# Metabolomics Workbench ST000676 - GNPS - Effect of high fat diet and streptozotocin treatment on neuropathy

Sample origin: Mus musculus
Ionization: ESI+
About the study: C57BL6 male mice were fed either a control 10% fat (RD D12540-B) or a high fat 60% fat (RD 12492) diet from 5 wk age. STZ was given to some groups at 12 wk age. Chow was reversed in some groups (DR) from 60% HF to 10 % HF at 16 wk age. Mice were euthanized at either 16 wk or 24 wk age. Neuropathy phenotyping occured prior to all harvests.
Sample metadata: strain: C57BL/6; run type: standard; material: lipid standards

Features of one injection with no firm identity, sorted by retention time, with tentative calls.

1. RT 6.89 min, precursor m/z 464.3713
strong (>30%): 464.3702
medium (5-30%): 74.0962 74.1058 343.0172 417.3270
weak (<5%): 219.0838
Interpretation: Ion formula probably C28H50NO4+. A better scan would help confirm this.

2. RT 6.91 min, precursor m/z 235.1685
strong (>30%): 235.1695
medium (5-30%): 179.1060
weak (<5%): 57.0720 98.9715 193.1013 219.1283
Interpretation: Likely formula C15H22O2 ([M+H]+, ion C15H23O2+). Estimated probability 0.87.
Peak assignments: 179.1060 C11H15O2+ loss of C4H8; 235.1695 precursor
Ranked candidates for C15H22O2 [M+H]+: 3,5-Ditert-butyl-4-hydroxybenzaldehyde, CC(C)(C)c1cc(C=O)cc(C(C)(C)C)c1O: 27%; butyl 4-tert-butylbenzoate, CCCCOC(=O)c1ccc(C(C)(C)C)cc1: 5%; something else: 68%

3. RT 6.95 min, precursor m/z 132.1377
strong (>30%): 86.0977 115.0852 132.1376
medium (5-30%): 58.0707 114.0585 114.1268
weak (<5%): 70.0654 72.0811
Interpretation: Low-mass fragments fit 114.1268 C7H16N+.

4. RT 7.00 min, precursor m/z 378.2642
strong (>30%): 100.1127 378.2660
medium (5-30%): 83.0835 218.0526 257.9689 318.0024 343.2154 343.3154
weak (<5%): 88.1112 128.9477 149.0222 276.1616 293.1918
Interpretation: Likely formula C22H35NO4 ([M+H]+, ion C22H36NO4+). Likely class: Benzene and substituted derivatives. Estimated probability 0.77.
Peak assignments: 88.1112 C5H14N+; 100.1127 C6H14N+; 378.2660 precursor

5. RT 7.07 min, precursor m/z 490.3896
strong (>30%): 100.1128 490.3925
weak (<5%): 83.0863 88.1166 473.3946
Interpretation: Ion formula probably C30H52NO4+. Estimated probability 0.87.
Peak assignments: 100.1128 C6H14N+; 490.3925 precursor

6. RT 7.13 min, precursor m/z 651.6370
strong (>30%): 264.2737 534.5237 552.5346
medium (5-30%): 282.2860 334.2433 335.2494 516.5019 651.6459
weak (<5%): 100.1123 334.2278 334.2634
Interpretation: Reads as inorganic or metal-containing ion. Estimated probability 0.80.

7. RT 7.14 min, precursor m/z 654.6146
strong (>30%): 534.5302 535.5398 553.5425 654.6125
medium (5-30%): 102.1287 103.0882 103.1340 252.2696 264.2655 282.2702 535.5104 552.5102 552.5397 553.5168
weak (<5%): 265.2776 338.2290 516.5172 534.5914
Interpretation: Reads as inorganic or metal-containing ion. Estimated probability 0.80.

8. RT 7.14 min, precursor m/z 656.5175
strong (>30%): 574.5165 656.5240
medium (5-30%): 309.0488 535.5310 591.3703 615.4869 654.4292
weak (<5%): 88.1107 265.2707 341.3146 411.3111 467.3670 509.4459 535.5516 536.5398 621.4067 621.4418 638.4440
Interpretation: Ion formula probably C41H70NO5+. A better scan would help confirm this. Estimated probability 0.69.
Peak assignments: 411.3111 C24H43O5+; 574.5165 C37H68NO3+ loss of C4H2O2; 656.5240 precursor
